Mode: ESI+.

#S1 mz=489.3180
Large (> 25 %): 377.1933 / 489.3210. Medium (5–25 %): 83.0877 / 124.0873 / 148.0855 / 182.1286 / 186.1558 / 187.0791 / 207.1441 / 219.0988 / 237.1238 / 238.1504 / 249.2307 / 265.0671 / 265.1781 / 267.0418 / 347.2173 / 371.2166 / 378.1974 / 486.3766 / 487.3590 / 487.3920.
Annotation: Tentative composition C27H46NaO6+. It comes off at 569 s.

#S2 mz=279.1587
Large (> 25 %): 121.0288 [C7H5O2+] / 149.0239 [C8H5O3+]. Medium (5–25 %): 79.0518 / 91.0522 / 93.0317 / 93.0739 / 94.0719 / 107.0850 [C8H11+] / 122.1045 / 124.0717 / 124.0872 / 134.0997 / 145.0842 / 150.0257 / 151.0658 / 162.0021 / 167.1480 / 177.1332 / 191.0860 [C15H11+] / 195.0466 / 201.0497 / 277.2535.
Annotation: Ion C16H23O4+, likely [M+H]+ of C16H22O4; structure open. Likely class: Benzene and substituted derivatives. Estimated probability 0.89. It comes off at 601 s.
Ranked candidates for C16H22O4 [M+H]+: Dibutyl phthalate, CCCCOC(=O)c1ccccc1C(=O)OCCCC 24%; Octyl hydrogen phthalate, CCCCCCCCOC(=O)c1ccccc1C(=O)O 6%; Diisobutyl phthalate, CC(C)COC(=O)c1ccccc1C(=O)OCC(C)C 5%; 2-Methyl butyl propyl phthalate, CCCOC(=O)c1ccccc1C(=O)OCC(C)CC 3%; none of these 62%

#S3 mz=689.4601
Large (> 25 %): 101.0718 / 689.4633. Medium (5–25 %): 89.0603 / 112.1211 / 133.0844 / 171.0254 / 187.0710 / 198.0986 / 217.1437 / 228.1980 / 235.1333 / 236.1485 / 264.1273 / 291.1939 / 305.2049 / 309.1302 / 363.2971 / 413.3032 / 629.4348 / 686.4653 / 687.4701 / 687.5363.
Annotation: By mass alone: 101.0718 C4H9N2O+, 89.0603 C4H9O2+. Possible markers: 89.0603 (polyethylene glycol unit). It comes off at 657 s.

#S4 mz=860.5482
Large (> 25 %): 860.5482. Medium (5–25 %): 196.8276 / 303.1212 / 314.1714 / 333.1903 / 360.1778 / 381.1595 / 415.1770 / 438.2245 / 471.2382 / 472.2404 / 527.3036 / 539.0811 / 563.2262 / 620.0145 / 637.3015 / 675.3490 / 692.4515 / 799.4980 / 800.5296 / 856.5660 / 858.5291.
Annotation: Neutral losses: C2H4O2 to 800.5296. It comes off at 631 s.

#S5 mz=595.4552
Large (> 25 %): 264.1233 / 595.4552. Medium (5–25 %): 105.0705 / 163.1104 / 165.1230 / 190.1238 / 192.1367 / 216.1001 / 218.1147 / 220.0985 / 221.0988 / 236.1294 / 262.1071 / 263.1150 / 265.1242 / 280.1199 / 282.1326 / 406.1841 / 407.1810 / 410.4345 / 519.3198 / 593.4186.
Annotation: By mass alone: 165.1230 C6H17N2O3+, 105.0705 C8H9+. It comes off at 645 s.

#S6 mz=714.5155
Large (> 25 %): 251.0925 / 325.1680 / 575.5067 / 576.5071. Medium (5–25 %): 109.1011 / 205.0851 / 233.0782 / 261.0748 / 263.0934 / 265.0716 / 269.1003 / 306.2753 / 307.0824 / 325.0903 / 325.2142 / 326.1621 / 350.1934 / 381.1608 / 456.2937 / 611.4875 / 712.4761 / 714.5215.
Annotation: By mass alone: 109.1011 C8H13+. It comes off at 627 s.

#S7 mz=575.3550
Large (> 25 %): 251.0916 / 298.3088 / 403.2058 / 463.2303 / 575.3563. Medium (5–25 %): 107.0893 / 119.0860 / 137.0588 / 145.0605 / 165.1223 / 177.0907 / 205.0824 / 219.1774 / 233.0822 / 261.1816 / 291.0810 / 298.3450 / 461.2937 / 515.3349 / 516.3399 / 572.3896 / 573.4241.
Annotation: Neutral losses: C2H4O2 to 515.3349. By mass alone: 145.0605 C5H9N2O3+, 119.0860 C9H11+. It comes off at 567 s.

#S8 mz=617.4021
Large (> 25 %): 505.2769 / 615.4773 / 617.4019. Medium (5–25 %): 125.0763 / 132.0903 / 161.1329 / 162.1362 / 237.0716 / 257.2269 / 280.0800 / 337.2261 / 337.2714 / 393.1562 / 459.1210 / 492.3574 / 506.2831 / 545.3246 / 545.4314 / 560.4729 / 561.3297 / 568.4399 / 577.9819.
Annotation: By mass alone: 161.1329 C12H17+. It comes off at 615 s.

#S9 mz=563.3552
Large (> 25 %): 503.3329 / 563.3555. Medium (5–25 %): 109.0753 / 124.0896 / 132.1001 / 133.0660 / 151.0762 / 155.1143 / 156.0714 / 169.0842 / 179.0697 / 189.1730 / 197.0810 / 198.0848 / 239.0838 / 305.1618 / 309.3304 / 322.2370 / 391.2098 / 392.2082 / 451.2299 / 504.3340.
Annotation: Tentative composition C30H52NaO8+. It comes off at 583 s.

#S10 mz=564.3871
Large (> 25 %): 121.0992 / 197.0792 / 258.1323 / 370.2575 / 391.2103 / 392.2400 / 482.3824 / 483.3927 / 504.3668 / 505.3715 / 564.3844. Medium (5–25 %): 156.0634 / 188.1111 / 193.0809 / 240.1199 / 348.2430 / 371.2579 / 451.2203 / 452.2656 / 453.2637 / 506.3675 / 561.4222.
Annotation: Neutral losses: C2H4O2 to 504.3668. It comes off at 577 s.

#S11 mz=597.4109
Large (> 25 %): 228.1393 [C15H18NO+] / 246.1490 [C15H20NO2+] / 274.1443 [C16H20NO3+] / 292.1553 [C16H22NO4+] / 366.2269 [C20H32NO5+]. Medium (5–25 %): 201.1239 [C9H17N2O3+] / 229.1204 / 247.1375 / 256.1334 [C16H18NO2+] / 275.1453 / 293.1591 / 294.1668 / 298.3092 / 310.1626 / 311.1645 [C20H23O3+] / 334.1619 / 348.2184 [C20H30NO4+] / 367.2319 / 534.2614 / 594.2758 / 594.4042 / 595.2800.
Annotation: Tentative composition C32H57N2O8+. Estimated probability 0.53. It comes off at 547 s.

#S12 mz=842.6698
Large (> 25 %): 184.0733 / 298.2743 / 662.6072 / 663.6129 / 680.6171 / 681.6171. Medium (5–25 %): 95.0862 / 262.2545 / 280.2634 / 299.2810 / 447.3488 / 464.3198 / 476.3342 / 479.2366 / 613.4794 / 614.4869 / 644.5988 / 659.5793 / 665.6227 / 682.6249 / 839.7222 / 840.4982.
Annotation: Neutral losses: C6H10O5 to 680.6171, C6H12O6 to 662.6072. By mass alone: 95.0862 C7H11+. It comes off at 551 s.

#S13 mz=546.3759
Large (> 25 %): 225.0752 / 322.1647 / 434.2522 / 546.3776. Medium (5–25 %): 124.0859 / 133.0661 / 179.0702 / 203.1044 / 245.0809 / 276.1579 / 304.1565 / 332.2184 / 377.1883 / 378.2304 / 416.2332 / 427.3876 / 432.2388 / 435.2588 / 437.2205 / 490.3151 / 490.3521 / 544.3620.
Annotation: Neutral losses: C4H8 to 490.3151. It comes off at 555 s.

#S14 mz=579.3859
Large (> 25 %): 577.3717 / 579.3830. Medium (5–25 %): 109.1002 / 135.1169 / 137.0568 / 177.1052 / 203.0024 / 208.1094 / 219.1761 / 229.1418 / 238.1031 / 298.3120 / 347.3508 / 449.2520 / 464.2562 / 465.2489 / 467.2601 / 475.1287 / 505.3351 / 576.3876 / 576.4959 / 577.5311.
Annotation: By mass alone: 135.1169 C10H15+. It comes off at 582 s.

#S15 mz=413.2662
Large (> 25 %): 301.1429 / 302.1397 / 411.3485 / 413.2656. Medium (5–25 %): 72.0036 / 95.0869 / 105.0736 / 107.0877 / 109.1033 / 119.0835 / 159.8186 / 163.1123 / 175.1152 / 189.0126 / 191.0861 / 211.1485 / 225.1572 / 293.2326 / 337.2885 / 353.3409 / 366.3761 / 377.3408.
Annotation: Ion C24H38NaO4+, likely [M+Na]+ of C24H38O4; structure open. Much of the strong signal is not assigned to this ion. It comes off at 598 s.

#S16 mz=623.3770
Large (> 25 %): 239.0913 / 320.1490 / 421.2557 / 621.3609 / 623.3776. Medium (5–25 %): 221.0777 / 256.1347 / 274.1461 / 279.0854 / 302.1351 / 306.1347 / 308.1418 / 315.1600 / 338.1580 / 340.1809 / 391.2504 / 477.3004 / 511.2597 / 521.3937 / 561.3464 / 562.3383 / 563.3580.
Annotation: Neutral losses: C2H4O2 to 563.3580. It comes off at 560 s.

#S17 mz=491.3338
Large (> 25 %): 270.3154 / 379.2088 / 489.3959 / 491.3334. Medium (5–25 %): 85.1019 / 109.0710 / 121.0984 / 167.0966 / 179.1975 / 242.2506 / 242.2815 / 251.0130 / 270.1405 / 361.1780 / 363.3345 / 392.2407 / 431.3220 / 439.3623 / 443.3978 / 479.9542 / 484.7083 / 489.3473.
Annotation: By mass alone: 85.1019 C6H13+. It comes off at 614 s.

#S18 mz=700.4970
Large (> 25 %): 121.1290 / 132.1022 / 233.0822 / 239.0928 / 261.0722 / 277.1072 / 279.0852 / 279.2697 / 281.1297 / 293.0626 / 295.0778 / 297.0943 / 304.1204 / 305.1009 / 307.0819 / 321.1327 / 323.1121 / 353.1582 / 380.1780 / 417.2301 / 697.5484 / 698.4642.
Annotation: By mass alone: 132.1022 C6H14NO2+. It comes off at 617 s.

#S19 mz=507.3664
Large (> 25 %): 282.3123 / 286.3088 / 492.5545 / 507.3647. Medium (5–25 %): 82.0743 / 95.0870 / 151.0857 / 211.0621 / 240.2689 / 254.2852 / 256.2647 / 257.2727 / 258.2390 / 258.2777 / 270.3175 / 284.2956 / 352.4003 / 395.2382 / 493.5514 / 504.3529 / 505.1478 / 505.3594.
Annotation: Not annotated. It comes off at 634 s.

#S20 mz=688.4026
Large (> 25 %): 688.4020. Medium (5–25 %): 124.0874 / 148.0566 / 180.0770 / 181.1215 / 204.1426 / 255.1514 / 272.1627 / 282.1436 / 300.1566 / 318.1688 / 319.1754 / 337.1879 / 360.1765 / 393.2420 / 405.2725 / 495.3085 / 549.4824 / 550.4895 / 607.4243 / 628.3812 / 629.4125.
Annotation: Neutral losses: C2H4O2 to 628.3812. It comes off at 549 s.

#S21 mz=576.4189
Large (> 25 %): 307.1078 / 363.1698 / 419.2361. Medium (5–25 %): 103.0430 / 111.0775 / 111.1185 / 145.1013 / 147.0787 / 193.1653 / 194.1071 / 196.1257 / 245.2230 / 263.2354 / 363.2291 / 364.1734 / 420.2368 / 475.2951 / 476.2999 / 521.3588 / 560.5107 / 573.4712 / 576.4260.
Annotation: By mass alone: 145.1013 C11H13+. It comes off at 658 s.

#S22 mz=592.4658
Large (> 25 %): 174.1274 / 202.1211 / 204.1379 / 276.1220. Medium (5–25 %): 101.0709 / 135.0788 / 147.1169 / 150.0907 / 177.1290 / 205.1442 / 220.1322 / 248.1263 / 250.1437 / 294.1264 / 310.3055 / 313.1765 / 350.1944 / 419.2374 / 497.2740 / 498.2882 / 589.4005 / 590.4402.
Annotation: By mass alone: 174.1274 C12H16N+, 147.1169 C11H15+, 101.0709 C4H9N2O+. It comes off at 656 s.

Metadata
Organism listed for the study: Homo sapiens
Mass spectrometer: maXis
Study design: Co-cultures of cystic fibrosis sputum samples with fermented food samples were grown in the WinCF system. Designs include fermented foods alone, sputum alone, sputum with food, and fermented foods at varying pH.
Run details: food sample: FF10; material: fermented food
Project: CF Sputum vs. Food
Keywords: sputum
